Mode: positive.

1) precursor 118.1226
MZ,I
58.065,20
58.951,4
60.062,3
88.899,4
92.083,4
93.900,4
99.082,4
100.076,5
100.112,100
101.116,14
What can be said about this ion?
Ion formula probably C6H16NO+. The call may need more than this one scan. Eluted at 991 s.
Peaks: m/z 58.065 C3H8N+ (C3H8O lost); m/z 100.112 C6H14N+ (H2O lost)

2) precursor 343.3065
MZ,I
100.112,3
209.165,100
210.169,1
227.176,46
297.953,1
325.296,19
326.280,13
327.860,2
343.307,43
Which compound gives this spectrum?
Ion formula C18H39N4O2+; adduct and structure open. Eluted at 1005 s.

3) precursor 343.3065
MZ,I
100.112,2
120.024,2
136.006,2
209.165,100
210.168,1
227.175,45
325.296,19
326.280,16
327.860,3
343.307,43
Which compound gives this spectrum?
Ion formula C18H39N4O2+; adduct and structure open. Eluted at 1044 s.

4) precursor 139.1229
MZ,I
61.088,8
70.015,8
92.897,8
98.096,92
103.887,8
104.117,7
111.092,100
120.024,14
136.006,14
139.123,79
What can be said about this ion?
Ion formula probably C8H15N2+. Eluted at 1067 s.
Peaks: m/z 98.096 C6H12N+ (C2H3N lost); m/z 111.092 C6H11N2+ (C2H4 lost); m/z 139.123 C8H15N2+ precursor

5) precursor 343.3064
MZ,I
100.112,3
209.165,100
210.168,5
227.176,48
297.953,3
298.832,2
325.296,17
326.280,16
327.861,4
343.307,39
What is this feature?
Ion formula C18H39N4O2+; adduct and structure open. Eluted at 1096 s.

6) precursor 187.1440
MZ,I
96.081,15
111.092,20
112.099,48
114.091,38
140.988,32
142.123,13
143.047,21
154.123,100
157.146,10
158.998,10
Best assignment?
Ion C9H19N2O2+, likely [M+H]+ of C9H18N2O2; structure open. Eluted at 1162 s.

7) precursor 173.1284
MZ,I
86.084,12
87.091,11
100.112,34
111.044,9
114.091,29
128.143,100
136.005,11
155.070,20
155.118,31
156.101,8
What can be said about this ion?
Ion C8H17N2O2+, likely [M+H]+ of C8H16N2O2; structure open. Much of the strong signal is not assigned to this ion. Eluted at 1188 s.

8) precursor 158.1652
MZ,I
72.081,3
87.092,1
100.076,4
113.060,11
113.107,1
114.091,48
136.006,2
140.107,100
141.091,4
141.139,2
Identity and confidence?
Ion formula probably C8H20N3+. The call may need more than this one scan. Much of the strong signal is not assigned to this ion. Eluted at 1207 s.

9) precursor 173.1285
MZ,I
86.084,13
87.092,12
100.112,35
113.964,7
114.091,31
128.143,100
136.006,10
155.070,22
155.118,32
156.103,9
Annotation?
Ion C8H17N2O2+, likely [M+H]+ of C8H16N2O2; structure open. Much of the strong signal is not assigned to this ion. Eluted at 1222 s.

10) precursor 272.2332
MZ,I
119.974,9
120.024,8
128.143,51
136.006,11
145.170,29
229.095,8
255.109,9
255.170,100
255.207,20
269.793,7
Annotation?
Precursor loses NH3 to 255.207. Fragments with one fitting formula: 145.170 C8H21N2+, 128.143 C8H18N+. Eluted at 1229 s.

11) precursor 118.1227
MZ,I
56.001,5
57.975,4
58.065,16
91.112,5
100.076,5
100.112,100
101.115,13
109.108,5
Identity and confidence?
Ion formula probably C6H16NO+. The call may need more than this one scan. Eluted at 1264 s.
Peaks: m/z 58.065 C3H8N+ (C3H8O lost); m/z 100.112 C6H14N+ (H2O lost)

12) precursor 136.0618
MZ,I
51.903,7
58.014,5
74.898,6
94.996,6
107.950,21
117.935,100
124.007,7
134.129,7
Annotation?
Ion formula probably C5H6N5+. Much of the strong signal is not assigned to this ion. Eluted at 1340 s.

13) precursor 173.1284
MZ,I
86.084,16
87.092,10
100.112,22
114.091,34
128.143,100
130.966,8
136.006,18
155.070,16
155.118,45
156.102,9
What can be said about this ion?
Ion C8H17N2O2+, likely [M+H]+ of C8H16N2O2; structure open. Much of the strong signal is not assigned to this ion. Eluted at 1358 s.

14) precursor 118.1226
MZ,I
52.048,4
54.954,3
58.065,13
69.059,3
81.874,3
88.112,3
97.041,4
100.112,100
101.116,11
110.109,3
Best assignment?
Ion formula probably C6H16NO+. The call may need more than this one scan. Eluted at 1400 s.
Peaks: m/z 58.065 C3H8N+ (C3H8O lost); m/z 100.112 C6H14N+ (H2O lost)

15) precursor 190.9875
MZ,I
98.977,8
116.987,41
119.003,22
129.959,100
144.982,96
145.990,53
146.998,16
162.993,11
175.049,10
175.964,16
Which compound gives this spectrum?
Reads as iron adduct ion (FeC4H9NO4+). Eluted at 1459 s.

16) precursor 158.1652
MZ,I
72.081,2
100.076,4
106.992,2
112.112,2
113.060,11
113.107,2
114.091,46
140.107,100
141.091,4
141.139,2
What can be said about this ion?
Ion formula probably C8H20N3+. Another ion of the same compound would help confirm this. Much of the strong signal is not assigned to this ion. Eluted at 1482 s.

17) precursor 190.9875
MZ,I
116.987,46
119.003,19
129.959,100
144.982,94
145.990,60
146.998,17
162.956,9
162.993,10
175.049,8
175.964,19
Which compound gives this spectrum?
Reads as iron adduct ion (FeC4H9NO4+). Eluted at 1503 s.

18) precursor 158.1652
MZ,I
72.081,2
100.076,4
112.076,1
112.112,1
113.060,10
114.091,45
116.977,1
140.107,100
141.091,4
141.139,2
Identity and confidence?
Ion formula probably C8H20N3+. The call may need more than this one scan. Much of the strong signal is not assigned to this ion. Eluted at 1518 s.

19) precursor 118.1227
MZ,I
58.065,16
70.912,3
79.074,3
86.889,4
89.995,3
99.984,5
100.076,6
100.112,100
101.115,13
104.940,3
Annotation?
Ion formula probably C6H16NO+. The call may need more than this one scan. Eluted at 1548 s.
Peaks: m/z 58.065 C3H8N+ (C3H8O lost); m/z 100.112 C6H14N+ (H2O lost)

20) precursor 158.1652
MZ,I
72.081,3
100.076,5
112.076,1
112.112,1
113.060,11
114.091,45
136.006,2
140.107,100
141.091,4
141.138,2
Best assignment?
Ion formula probably C8H20N3+. The call may need more than this one scan. Much of the strong signal is not assigned to this ion. Eluted at 1550 s.

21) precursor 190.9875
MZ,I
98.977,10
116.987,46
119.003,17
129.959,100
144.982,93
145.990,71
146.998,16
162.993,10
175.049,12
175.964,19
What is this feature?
Reads as iron adduct ion (FeC4H9NO4+). Eluted at 1556 s.

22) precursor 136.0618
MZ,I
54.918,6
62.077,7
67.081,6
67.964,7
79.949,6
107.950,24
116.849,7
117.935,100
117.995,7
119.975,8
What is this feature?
Ion formula probably C5H6N5+. Much of the strong signal is not assigned to this ion. Eluted at 1579 s.

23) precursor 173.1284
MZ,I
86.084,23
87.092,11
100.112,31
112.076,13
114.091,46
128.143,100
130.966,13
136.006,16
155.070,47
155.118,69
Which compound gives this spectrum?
Ion C8H17N2O2+, likely [M+H]+ of C8H16N2O2; structure open. Eluted at 1604 s.
Peaks: m/z 87.092 C4H11N2+ (C4H6O2 lost); m/z 100.112 C6H14N+ (C2H3NO2 lost); m/z 112.076 C6H10NO+ (C2H7NO lost); m/z 114.091 C6H12NO+ (C2H5NO lost); m/z 155.118 C8H15N2O+ (H2O lost)

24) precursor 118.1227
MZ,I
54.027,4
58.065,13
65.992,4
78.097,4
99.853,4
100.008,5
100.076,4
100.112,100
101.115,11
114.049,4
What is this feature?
Ion formula probably C6H16NO+. The call may need more than this one scan. Eluted at 1615 s.
Peaks: m/z 58.065 C3H8N+ (C3H8O lost); m/z 100.112 C6H14N+ (H2O lost)

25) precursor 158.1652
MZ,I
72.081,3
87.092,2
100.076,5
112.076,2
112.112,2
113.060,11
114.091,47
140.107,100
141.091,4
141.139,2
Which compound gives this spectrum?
Ion formula probably C8H20N3+. Another ion of the same compound would help confirm this. Much of the strong signal is not assigned to this ion. Eluted at 1620 s.

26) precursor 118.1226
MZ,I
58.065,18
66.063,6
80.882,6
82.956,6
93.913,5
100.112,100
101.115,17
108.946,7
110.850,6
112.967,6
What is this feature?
Ion formula probably C6H16NO+. The call may need more than this one scan. Eluted at 1684 s.
Peaks: m/z 58.065 C3H8N+ (C3H8O lost); m/z 100.112 C6H14N+ (H2O lost)

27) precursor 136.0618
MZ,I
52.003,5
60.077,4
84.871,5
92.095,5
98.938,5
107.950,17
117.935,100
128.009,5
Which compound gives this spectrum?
Ion formula probably C5H6N5+. Much of the strong signal is not assigned to this ion. Eluted at 1749 s.

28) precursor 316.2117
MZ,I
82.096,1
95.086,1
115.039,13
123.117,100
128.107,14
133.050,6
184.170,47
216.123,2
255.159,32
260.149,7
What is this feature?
Tentatively COC(=O)CCC(=O)OCCN1C(C)(C)CC(O)CC1(C)C or a related isomer (C16H29NO5, [M+H]+). Eluted at 1754 s.
Candidates for C16H29NO5 [M+H]+, with the chance of each: COC(=O)CCC(=O)OCCN1C(C)(C)CC(O)CC1(C)C 26%; C=C(CC(=O)OC)OOCCN1C(C)(C)CC(O)CC1(C)C 12%; COC(=O)CCC(=O)OCCN1C(C)(C)CCC(O)C1(C)C 4%; not listed 58%
Peaks: m/z 115.039 C5H7O3+; m/z 123.117 C9H15+; m/z 128.107 C7H14NO+; m/z 133.050 C5H9O4+; m/z 184.170 C11H22NO+; m/z 255.159 C14H23O4+ (C2H7NO lost); m/z 260.149 C12H22NO5+ (C4H8 lost)

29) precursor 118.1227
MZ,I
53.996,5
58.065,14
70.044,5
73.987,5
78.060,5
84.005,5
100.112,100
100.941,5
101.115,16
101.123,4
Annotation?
Ion formula probably C6H16NO+. The call may need more than this one scan. Eluted at 1770 s.
Peaks: m/z 58.065 C3H8N+ (C3H8O lost); m/z 100.112 C6H14N+ (H2O lost)

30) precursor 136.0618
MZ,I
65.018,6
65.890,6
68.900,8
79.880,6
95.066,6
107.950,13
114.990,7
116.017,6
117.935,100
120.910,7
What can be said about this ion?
Ion formula probably C5H6N5+. Much of the strong signal is not assigned to this ion. Eluted at 1783 s.

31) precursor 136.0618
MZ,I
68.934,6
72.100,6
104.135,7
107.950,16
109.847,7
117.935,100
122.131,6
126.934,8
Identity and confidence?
Ion formula C5H6N5+; adduct and structure open. Much of the strong signal is not assigned to this ion. Eluted at 1817 s.

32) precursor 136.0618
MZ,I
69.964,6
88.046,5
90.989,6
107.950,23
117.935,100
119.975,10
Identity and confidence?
Ion formula probably C5H6N5+. Much of the strong signal is not assigned to this ion. Eluted at 1851 s.

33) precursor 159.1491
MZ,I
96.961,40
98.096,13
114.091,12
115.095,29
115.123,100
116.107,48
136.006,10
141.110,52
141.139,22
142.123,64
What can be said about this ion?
Ion formula probably C8H19N2O+. Another ion of the same compound would help confirm this. Eluted at 1863 s.
Peaks: m/z 98.096 C6H12N+ (C2H7NO lost); m/z 114.091 C6H12NO+ (C2H7N lost); m/z 115.123 C6H15N2+ (C2H4O lost); m/z 116.107 C6H14NO+ (C2H5N lost); m/z 141.139 C8H17N2+ (H2O lost); m/z 142.123 C8H16NO+ (NH3 lost)

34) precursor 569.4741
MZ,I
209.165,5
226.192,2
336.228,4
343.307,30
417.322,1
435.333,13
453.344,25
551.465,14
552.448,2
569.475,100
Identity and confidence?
Ion C30H61N6O4+, likely [M+H]+ of C30H60N6O4; structure open. Eluted at 1930 s.
Candidates for C30H60N6O4 [M+H]+, with the chance of each: NCCCCCCNC(=O)CCCCC(=O)NCCCCCCNC(=O)CCCCC(=O)NCCCCCCN (in silico) 14%; not listed 86%
Peaks: m/z 209.165 C12H21N2O+; m/z 226.192 C12H24N3O+; m/z 336.228 C20H32O4+•; m/z 343.307 C18H39N4O2+; m/z 435.333 C26H45NO4+•; m/z 453.344 C24H45N4O4+; m/z 551.465 C30H59N6O3+ (H2O lost); m/z 552.448 C30H58N5O4+ (NH3 lost); m/z 569.475 C30H61N6O4+ precursor

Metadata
Source given for the study: environmental samples
MS platform: LTQ Orbitrap Velos Pro
Run details: health: hydraulic fracturing unimpacted; time: day 0; microcosm type: biotic; treatment: DBNPA biocide; setting: West Elk stream; material: stream water
Study: The impacts of the biocide 2-2-dibromo-3-nitrilopropionamide on microbial community structure and degradation potential in streams impacted by hydraulic fracturing activity
